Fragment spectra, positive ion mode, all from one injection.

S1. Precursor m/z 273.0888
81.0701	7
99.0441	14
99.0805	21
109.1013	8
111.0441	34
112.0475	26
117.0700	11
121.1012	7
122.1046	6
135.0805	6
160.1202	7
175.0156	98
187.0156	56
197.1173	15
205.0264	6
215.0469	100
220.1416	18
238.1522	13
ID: Best ion formula, uncertain: C12H18O5P+. Estimated probability 0.78. Retention time: 427 s.
Annotated peaks: 215.0469: C9H12O4P+ | 205.0264: C7H10O5P+ | 187.0156: C7H8O4P+ | 175.0156: C6H8O4P+ | 135.0805: C9H11O+ | 121.1012: C9H13+ | 117.0700: C9H9+ | 111.0441: C6H7O2+ | 109.1013: C8H13+ | 99.0805: C6H11O+ | 99.0441: C5H7O2+ | 81.0701: C6H9+

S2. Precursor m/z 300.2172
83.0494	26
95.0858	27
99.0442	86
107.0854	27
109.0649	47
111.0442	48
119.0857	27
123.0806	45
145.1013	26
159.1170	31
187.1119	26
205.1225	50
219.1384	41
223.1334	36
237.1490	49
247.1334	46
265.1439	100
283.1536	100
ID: Best ion formula, uncertain: C16H30NO4+. This scan alone may not settle the call. Estimated probability 0.70. Retention time: 429 s.
Annotated peaks: 237.1490: C14H21O3+ | 223.1334: C13H19O3+ | 219.1384: C14H19O2+ | 205.1225: C13H17O2+ | 187.1119: C13H15O+ | 159.1170: C12H15+ | 145.1013: C11H13+ | 123.0806: C8H11O+ | 119.0857: C9H11+ | 111.0442: C6H7O2+ | 109.0649: C7H9O+ | 107.0854: C8H11+ | 99.0442: C5H7O2+ | 95.0858: C7H11+ | 83.0494: C5H7O+

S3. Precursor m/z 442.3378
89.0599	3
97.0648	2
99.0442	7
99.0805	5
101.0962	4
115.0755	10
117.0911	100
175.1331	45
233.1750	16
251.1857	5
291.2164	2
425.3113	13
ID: [M+NH4]+ of C21H44O8, probably PPG (7), CC(O)COC(C)COC(C)COC(C)COC(C)COC(C)COC(C)CO. Estimated probability 0.76. Retention time: 429 s.
Annotated peaks: 425.3113: C21H45O8+ | 251.1857: C12H27O5+ | 233.1750: C12H25O4+ | 175.1331: C9H19O3+ | 117.0911: C6H13O2+ | 115.0755: C6H11O2+ | 99.0805: C6H11O+ | 99.0442: C5H7O2+
Candidates for C21H44O8 [M+NH4]+, with the chance of each: PPG (7), CC(O)COC(C)COC(C)COC(C)COC(C)COC(C)COC(C)CO, p=0.76 | CC(O)COCC(C)OCC(C)OCC(C)OCC(C)OCC(C)OCC(C)O, p=0.04 | not listed, p=0.20

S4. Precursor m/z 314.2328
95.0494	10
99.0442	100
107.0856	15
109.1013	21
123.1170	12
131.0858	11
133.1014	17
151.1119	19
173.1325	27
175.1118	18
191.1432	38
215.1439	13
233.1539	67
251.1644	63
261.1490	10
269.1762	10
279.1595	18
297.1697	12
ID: C17H32NO4+; most likely C17H28O4 as [M+NH4]+. No structure assigned. Estimated probability 0.81. Retention time: 433 s.
Annotated peaks: 251.1644: C15H23O3+ | 233.1539: C15H21O2+ | 215.1439: C15H19O+ | 151.1119: C10H15O+ | 133.1014: C10H13+ | 131.0858: C10H11+ | 123.1170: C9H15+ | 109.1013: C8H13+ | 107.0856: C8H11+ | 99.0442: C5H7O2+ | 95.0494: C6H7O+

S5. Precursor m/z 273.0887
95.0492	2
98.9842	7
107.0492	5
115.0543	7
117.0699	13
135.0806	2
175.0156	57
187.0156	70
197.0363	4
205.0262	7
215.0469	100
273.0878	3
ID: Best ion formula, uncertain: C12H18O5P+. Estimated probability 0.78. Retention time: 434 s.
Annotated peaks: 273.0878: C12H18O5P+ precursor | 215.0469: C9H12O4P+ | 205.0262: C7H10O5P+ | 187.0156: C7H8O4P+ | 175.0156: C6H8O4P+ | 117.0699: C9H9+ | 115.0543: C9H7+ | 107.0492: C7H7O+ | 98.9842: H4O4P+

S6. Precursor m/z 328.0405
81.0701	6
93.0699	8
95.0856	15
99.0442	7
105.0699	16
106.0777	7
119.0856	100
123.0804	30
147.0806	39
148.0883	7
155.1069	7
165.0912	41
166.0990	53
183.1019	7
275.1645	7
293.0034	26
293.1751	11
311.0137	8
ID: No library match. Candidate ion formulas, none certain: C14H15ClNO4S+ 0.37. Precursor loses H2O + NH3 to 293.0034. By mass alone: 123.0804 C8H11O+, 119.0856 C9H11+, 105.0699 C8H9+, 99.0442 C5H7O2+, 95.0856 C7H11+, 93.0699 C7H9+, 81.0701 C6H9+. Retention time: 434 s.

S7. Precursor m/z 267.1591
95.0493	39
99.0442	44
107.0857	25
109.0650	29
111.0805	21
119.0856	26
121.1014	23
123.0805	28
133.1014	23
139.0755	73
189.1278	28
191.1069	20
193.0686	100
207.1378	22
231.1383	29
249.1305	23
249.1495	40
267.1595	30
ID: Ion formula C15H23O4+; adduct and structure open. Estimated probability 1.00. Retention time: 435 s.
Annotated peaks: 267.1595: C15H23O4+ precursor | 249.1495: C15H21O3+ | 231.1383: C15H19O2+ | 207.1378: C13H19O2+ | 191.1069: C12H15O2+ | 189.1278: C13H17O+ | 139.0755: C8H11O2+ | 133.1014: C10H13+ | 123.0805: C8H11O+ | 121.1014: C9H13+ | 119.0856: C9H11+ | 111.0805: C7H11O+ | 109.0650: C7H9O+ | 107.0857: C8H11+ | 99.0442: C5H7O2+ | 95.0493: C6H7O+

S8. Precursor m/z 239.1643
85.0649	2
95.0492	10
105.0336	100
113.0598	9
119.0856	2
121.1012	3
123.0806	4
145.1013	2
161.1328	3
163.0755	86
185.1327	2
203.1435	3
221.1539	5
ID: C14H23O3+; most likely C14H22O3 as [M+H]+. No structure assigned. Estimated probability 0.85. Retention time: 438 s.
Annotated peaks: 221.1539: C14H21O2+ | 113.0598: C6H9O2+ | 105.0336: C7H5O+ | 95.0492: C6H7O+

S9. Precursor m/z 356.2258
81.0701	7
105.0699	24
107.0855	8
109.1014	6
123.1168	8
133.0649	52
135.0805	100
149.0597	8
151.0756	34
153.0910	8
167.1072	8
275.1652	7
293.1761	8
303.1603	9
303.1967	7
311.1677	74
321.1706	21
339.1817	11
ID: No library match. Candidate ion formulas, none certain: C19H34NO3S+ 0.53. If right, neutral C19H33NO3S, [M+H]+. Under C19H34NO3S+: fragments: 311.1677 C17H27O3S+, 167.1072 C10H15O2+, 153.0910 C9H13O2+, 151.0756 C9H11O2+, 149.0597 C9H9O2+, 135.0805 C9H11O+, 133.0649 C9H9O+, 123.1168 C9H15+, 109.1014 C8H13+, 107.0855 C8H11+, 105.0699 C8H9+, 81.0701 C6H9+. Precursor loses C2H7N to 311.1677. Retention time: 443 s.

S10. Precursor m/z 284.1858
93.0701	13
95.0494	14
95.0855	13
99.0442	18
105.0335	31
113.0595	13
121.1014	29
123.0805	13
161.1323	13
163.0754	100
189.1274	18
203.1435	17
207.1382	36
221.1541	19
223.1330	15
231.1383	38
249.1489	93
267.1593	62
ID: C15H26NO4+; most likely C15H22O4 as [M+NH4]+. No structure assigned. Estimated probability 0.98. Retention time: 445 s.
Annotated peaks: 267.1593: C15H23O4+ | 249.1489: C15H21O3+ | 231.1383: C15H19O2+ | 223.1330: C13H19O3+ | 221.1541: C14H21O2+ | 207.1382: C13H19O2+ | 203.1435: C14H19O+ | 189.1274: C13H17O+ | 161.1323: C12H17+ | 123.0805: C8H11O+ | 121.1014: C9H13+ | 113.0595: C6H9O2+ | 105.0335: C7H5O+ | 99.0442: C5H7O2+ | 95.0855: C7H11+ | 95.0494: C6H7O+ | 93.0701: C7H9+

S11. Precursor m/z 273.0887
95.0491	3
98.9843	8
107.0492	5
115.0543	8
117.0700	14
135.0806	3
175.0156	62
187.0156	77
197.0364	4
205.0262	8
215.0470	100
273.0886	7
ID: Best ion formula, uncertain: C12H18O5P+. Estimated probability 0.78. Retention time: 446 s.
Annotated peaks: 273.0886: C12H18O5P+ precursor | 215.0470: C9H12O4P+ | 205.0262: C7H10O5P+ | 197.0364: C9H10O3P+ | 187.0156: C7H8O4P+ | 175.0156: C6H8O4P+ | 117.0700: C9H9+ | 115.0543: C9H7+ | 107.0492: C7H7O+ | 98.9843: H4O4P+

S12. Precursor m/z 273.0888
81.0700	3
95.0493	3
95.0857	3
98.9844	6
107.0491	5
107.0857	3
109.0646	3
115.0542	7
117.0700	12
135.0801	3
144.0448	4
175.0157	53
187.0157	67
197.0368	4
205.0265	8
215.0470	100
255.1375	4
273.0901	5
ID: Best ion formula, uncertain: C12H18O5P+. Estimated probability 0.78. Retention time: 452 s.
Annotated peaks: 273.0901: C12H18O5P+ precursor | 215.0470: C9H12O4P+ | 205.0265: C7H10O5P+ | 187.0157: C7H8O4P+ | 175.0157: C6H8O4P+ | 117.0700: C9H9+ | 115.0542: C9H7+ | 107.0491: C7H7O+ | 98.9844: H4O4P+

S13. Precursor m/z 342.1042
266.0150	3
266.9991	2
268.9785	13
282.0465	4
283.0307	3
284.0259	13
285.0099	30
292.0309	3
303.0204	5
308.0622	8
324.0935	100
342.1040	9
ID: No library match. Candidate ion formulas, none certain: C12H24NO6S2+ 0.09. Precursor loses H2O to 324.0935. Retention time: 455 s.

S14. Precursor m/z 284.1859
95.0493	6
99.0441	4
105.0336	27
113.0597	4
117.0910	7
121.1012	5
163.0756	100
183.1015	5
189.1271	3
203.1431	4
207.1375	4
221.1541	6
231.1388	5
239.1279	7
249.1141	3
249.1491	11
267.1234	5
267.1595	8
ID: C15H26NO4+; most likely C15H22O4 as [M+NH4]+. No structure assigned. Much of the strong signal is not assigned to this ion. Retention time: 457 s.

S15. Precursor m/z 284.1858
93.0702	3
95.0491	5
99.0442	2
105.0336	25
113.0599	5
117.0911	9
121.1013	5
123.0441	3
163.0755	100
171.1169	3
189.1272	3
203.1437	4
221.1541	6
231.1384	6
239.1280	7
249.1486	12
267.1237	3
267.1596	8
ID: C15H26NO4+; most likely C15H22O4 as [M+NH4]+. No structure assigned. Much of the strong signal is not assigned to this ion. Retention time: 463 s.

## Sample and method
Source given for the study: environmental samples
Mass spectrometer: Q Exactive
Study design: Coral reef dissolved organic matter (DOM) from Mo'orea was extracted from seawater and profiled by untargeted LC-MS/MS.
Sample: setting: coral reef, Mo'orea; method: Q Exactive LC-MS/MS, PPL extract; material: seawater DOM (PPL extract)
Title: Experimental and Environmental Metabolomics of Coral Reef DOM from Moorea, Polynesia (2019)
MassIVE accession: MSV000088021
